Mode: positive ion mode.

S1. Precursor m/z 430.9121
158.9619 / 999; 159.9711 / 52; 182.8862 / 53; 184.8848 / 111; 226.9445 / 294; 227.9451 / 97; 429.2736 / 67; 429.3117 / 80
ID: Likely inorganic or metal-containing ion. Confidence 0.80. Retention 9.0 min.

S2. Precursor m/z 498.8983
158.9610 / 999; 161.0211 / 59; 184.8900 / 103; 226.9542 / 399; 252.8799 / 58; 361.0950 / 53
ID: Likely salt cluster ion: C7H3O10F6Na6+. Confidence 0.96. Retention 9.0 min.

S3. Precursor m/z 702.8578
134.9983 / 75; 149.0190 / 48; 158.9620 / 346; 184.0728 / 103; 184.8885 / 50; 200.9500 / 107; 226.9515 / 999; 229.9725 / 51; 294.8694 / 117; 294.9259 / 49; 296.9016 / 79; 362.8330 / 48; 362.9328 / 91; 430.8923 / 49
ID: Likely salt cluster ion: C7H14O21P2Na9+. A better scan would help confirm this. Confidence 0.80. Retention 9.0 min.

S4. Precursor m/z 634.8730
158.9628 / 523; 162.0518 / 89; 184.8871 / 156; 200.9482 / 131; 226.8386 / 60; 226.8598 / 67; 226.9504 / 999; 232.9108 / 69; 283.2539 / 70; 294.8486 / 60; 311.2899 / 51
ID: Likely inorganic or metal-containing ion. Confidence 0.80. Retention 9.0 min.

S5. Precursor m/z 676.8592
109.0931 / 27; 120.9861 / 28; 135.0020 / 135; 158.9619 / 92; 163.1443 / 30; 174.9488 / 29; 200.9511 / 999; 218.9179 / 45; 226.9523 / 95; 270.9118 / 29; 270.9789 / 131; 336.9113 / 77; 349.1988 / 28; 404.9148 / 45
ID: Likely inorganic or metal-containing ion. Confidence 0.80. Retention 9.1 min.

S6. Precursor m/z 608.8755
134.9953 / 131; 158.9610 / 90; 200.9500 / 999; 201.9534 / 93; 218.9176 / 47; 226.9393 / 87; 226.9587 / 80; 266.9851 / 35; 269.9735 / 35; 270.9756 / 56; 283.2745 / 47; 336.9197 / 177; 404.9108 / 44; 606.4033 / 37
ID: Likely inorganic or metal-containing ion. Confidence 0.80. Retention 9.2 min.

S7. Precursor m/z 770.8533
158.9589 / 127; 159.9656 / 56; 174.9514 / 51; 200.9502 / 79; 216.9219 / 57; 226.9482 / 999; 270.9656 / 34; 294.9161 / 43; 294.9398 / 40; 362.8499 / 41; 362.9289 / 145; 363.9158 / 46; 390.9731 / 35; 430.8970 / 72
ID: Likely salt cluster ion: C11H7O18F6Na10+. Confidence 0.90. Retention 9.3 min.

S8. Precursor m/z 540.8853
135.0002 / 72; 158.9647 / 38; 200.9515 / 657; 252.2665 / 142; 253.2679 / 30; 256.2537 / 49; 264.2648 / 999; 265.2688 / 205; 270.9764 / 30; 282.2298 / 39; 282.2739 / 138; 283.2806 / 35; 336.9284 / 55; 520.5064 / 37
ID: Likely inorganic or metal-containing ion. A better scan would help confirm this. Confidence 0.78. Retention 9.3 min.

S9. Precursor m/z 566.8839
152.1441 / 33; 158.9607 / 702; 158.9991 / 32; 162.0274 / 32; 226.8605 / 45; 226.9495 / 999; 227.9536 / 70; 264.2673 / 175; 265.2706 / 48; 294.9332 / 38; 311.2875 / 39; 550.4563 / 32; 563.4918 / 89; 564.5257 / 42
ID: Likely inorganic or metal-containing ion. A better scan would help confirm this. Confidence 0.74. Retention 9.6 min.

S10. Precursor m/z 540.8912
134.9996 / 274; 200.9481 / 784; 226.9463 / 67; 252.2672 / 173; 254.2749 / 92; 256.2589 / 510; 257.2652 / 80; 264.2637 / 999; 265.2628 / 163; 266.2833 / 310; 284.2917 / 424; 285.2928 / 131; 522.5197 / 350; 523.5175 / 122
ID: Likely inorganic or metal-containing ion. A better scan would help confirm this. Confidence 0.78. Retention 9.6 min.

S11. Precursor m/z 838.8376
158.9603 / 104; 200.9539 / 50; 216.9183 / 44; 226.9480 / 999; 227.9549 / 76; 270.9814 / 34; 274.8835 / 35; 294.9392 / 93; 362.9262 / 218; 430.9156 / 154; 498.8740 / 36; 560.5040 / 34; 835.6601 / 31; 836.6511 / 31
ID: Likely salt cluster ion: C12H8O20F6Na11+. Confidence 0.89. Retention 9.6 min.

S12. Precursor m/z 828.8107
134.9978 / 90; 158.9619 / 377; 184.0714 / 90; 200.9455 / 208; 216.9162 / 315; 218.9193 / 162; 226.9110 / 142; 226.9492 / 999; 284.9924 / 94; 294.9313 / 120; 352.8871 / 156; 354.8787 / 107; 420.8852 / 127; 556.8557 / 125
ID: Likely salt cluster ion: C11H11O22ClNa13+. A better scan would help confirm this. Confidence 0.78. Retention 9.6 min.

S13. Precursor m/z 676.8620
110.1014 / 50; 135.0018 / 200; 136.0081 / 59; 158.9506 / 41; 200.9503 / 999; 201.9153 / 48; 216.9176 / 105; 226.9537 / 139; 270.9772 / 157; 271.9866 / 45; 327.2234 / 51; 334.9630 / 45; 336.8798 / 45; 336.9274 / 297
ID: Likely inorganic or metal-containing ion. Confidence 0.80. Retention 9.7 min.

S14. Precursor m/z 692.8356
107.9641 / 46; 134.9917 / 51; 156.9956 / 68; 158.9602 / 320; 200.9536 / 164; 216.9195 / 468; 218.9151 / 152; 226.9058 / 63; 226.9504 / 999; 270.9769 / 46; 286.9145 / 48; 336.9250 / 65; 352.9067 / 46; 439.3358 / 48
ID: Likely inorganic or metal-containing ion. Confidence 0.80. Retention 9.7 min.

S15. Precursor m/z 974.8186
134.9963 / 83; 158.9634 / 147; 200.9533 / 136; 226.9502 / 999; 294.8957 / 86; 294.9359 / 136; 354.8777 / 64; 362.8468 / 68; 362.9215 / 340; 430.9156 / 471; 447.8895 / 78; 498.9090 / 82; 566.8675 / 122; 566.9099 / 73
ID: Best ion formula, uncertain: C63H108NO6+. A better scan would help confirm this. Much of the strong signal is not assigned to this ion. Retention 9.7 min.

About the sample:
Source given for the study: animalia
Instrument: maXis
Preparation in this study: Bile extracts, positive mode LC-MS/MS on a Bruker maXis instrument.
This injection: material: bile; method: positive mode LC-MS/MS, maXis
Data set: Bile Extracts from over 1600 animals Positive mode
